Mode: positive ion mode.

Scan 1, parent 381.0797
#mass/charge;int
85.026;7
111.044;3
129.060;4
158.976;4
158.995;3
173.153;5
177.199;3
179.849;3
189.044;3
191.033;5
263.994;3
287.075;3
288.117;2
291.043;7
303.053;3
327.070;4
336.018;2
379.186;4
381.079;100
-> Best ion formula, uncertain: C12H22KO11+. This ion alone may not settle the call. Retention 0.3 min.

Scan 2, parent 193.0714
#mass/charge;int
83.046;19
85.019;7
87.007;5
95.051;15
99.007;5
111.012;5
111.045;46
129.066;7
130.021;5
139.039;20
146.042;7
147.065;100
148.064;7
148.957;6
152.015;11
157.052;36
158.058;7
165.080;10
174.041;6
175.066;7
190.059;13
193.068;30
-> Likely siloxane background ion. Retention 0.3 min.

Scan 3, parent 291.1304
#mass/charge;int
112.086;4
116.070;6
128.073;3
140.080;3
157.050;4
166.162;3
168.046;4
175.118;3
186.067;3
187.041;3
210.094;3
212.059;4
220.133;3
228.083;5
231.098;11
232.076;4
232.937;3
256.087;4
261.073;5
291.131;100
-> Best ion formula, uncertain: C10H19N4O6+. A better scan would help confirm this. Retention 0.3 min.

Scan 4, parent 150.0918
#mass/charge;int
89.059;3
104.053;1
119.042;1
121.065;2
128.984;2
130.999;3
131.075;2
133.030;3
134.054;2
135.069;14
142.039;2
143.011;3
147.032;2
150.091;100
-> Ion C9H12NO+, likely [M+H]+ of C9H11NO; structure open. Retention 0.4 min.

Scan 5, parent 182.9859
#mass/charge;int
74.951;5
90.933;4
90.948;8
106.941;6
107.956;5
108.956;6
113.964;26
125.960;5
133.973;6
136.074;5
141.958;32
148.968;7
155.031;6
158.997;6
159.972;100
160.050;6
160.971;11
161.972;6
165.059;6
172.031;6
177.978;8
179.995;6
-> Best ion formula, uncertain: C9H4NaOS+. A better scan would help confirm this. Some main peaks are unassigned, so the spectrum may be mixed. Retention 0.4 min.

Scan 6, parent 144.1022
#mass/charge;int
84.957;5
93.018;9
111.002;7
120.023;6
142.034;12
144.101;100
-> Best ion formula, uncertain: C7H14NO2+. Retention 0.4 min.

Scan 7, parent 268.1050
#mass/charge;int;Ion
95.088;9;
97.058;6;
121.023;8;C2H5N2O4+
127.036;8;
136.059;85;C4H10NO4+
137.061;20;
183.027;6;
195.975;8;
209.790;4;
213.969;6;
223.040;8;
240.027;9;
247.044;6;
251.215;12;
252.174;5;
268.103;100;C10H14N5O4+ precursor
-> The ion is C10H14N5O4+. A better scan would help confirm this. Retention 0.5 min.
Chance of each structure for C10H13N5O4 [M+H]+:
Adenosine, Nc1ncnc2c1ncn2C1OC(CO)C(O)C1O 0.27
none of these 0.73

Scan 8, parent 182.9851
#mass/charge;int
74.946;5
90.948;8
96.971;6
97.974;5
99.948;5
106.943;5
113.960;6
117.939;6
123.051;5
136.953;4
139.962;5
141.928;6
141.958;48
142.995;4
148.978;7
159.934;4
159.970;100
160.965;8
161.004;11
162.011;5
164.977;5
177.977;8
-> Likely inorganic or metal-containing ion. Retention 0.9 min.

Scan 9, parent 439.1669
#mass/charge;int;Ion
147.066;20;C6H11O4+
148.077;32;C9H10NO+
160.076;100;C10H10NO+
161.081;33;
172.081;20;
176.068;14;C10H10NO2+
190.091;15;
191.118;41;C11H15N2O+
202.083;20;
231.046;32;C4H11N2O9+
252.889;20;
271.171;13;
283.003;15;
322.131;25;
347.131;27;C15H23O9+ (C5H4N2 lost)
364.143;28;
392.912;24;
398.790;14;
407.859;14;
408.138;26;
415.050;13;
437.157;14;
-> Ion C20H27N2O9+, likely [M+H]+ of C20H26N2O9; structure open. A better scan would help confirm this. Retention 1.3 min.
Chance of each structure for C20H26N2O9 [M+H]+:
CNCCc1c[nH]c2ccc(OC3OC(COC(=O)CC(=O)O)C(O)C(O)C3O)cc12 (in silico) 0.14
none of these 0.86

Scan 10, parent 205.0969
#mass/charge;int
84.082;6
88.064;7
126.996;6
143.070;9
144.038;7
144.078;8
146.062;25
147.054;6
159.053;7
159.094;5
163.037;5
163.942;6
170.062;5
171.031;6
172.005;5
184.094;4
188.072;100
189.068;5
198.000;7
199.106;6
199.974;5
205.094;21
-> Ion C11H13N2O2+, likely [M+H]+ of C11H12N2O2; structure open. Retention 1.3 min.

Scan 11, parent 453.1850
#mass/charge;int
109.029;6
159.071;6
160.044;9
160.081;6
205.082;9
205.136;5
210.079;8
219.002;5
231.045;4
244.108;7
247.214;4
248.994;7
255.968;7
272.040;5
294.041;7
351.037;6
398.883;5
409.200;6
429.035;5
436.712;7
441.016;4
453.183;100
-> The ion is C21H29N2O9+. A better scan would help confirm this. Retention 1.3 min.

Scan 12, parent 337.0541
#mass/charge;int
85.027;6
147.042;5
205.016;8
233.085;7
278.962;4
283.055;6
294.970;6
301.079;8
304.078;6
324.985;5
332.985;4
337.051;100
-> The ion is C13H14NaO9+. This ion alone may not settle the call. Retention 1.4 min.

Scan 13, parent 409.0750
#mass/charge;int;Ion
105.029;6;C5H6NaO+
112.990;5;
117.034;15;C8H5O+
130.069;7;
134.036;5;
145.028;26;C9H5O2+
149.051;5;
163.029;5;
177.052;33;C8H10NaO3+
178.065;11;
199.036;16;C10H8NaO3+
215.024;5;
233.028;56;C8H9O8+
236.963;5;
253.997;5;
254.990;8;
266.969;7;
278.989;6;
299.000;6;
383.021;5;
393.892;6;
409.075;100;C16H18NaO11+ precursor
-> Best ion formula, uncertain: C16H18NaO11+. Retention 1.5 min.
Chance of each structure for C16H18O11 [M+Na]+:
O-Feruloylgalactaric acid, COc1cc(C=CC(=O)OC(C(=O)O)C(O)C(O)C(O)C(=O)O)ccc1O 0.18
COc1cc(C=CC(=O)OC(C(O)C(=O)O)C(O)C(O)C(=O)O)ccc1O (in silico) 0.03
none of these 0.79

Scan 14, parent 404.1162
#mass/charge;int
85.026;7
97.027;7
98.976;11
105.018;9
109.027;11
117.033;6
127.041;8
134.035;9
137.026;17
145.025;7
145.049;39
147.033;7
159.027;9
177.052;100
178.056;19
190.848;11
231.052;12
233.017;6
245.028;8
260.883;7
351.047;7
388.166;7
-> Best ion formula, uncertain: C16H22NO11+. This ion alone may not settle the call. Some main peaks are unassigned, so the spectrum may be mixed. Retention 1.6 min.

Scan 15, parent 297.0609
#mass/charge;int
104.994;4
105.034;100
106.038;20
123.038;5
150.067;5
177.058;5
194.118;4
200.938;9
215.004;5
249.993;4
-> Formula candidates: C10H13F3N2O3P+ 0.15; C14H9N4O4+ 0.14. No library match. Retention 1.6 min.

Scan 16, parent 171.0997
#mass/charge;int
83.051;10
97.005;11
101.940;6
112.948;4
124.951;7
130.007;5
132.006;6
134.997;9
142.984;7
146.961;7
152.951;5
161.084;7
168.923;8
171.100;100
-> Best ion formula, uncertain: C7H16NaO3+. This ion alone may not settle the call. Retention 1.6 min.

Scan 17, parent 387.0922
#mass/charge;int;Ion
145.028;11;C9H5O2+
177.013;2;
177.055;100;C10H9O3+
178.059;14;
-> Tentatively O-Feruloylgalactaric acid, COc1cc(C=CC(=O)OC(C(=O)O)C(O)C(O)C(O)C(=O)O)ccc1O (C16H18O11, [M+H]+). Retention 1.7 min.
Chance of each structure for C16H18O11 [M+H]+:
O-Feruloylgalactaric acid, COc1cc(C=CC(=O)OC(C(=O)O)C(O)C(O)C(O)C(=O)O)ccc1O 0.50
none of these 0.50

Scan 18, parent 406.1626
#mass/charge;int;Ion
84.044;4;C4H6NO+
102.056;7;
141.090;4;C8H13O2+
145.029;26;C9H5O2+
146.037;4;
149.058;8;C9H9O2+
174.076;4;C7H12NO4+
177.056;100;
179.060;4;
180.067;4;
186.052;4;
199.040;6;C12H7O3+
233.029;15;
259.109;17;C19H15O+
260.112;7;
267.009;5;
277.111;4;
313.130;5;
325.024;4;
327.005;4;
342.690;4;
406.166;15;C24H24NO5+ precursor
-> Best ion formula, uncertain: C24H24NO5+. A better scan would help confirm this. Retention 1.7 min.

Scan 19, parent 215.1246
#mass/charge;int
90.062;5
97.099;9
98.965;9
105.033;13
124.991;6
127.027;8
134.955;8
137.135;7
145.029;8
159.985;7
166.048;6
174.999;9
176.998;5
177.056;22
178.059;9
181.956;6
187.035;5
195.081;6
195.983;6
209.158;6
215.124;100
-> The ion is C9H20NaO4+. This ion alone may not settle the call. Retention 1.7 min.

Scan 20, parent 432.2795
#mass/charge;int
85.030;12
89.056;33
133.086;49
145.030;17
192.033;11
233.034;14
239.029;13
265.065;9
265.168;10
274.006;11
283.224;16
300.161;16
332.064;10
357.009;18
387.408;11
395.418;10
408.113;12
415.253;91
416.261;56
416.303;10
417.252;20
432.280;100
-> Best ion formula, uncertain: C18H42NO10+. A better scan would help confirm this. Retention 2.0 min.

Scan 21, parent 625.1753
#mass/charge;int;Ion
177.049;17;
219.030;17;C11H7O5+
247.043;19;C9H11O8+
313.078;23;C10H17O11+
325.076;23;C11H17O11+
355.080;27;C19H15O7+
367.090;21;
409.087;27;
417.894;17;
433.093;15;C17H21O13+
487.129;23;C17H27O16+
488.121;18;
505.101;18;
505.138;34;
511.118;17;C26H23O11+
589.160;35;
590.161;21;
607.164;100;C28H31O15+ (H2O lost)
608.183;20;
622.028;39;
623.030;21;
625.174;70;C28H33O16+ precursor
-> Best ion formula, uncertain: C28H33O16+. Retention 2.0 min.

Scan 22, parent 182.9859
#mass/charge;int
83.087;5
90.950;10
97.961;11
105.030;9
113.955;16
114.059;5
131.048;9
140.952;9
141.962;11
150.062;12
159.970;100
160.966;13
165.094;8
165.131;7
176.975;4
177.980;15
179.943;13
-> Likely inorganic or metal-containing ion. A better scan would help confirm this. Retention 2.1 min.

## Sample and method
Species: Citrus sinensis
MS platform: maXis 4G
Extract: ethanol (100%)
Material: leaf
Data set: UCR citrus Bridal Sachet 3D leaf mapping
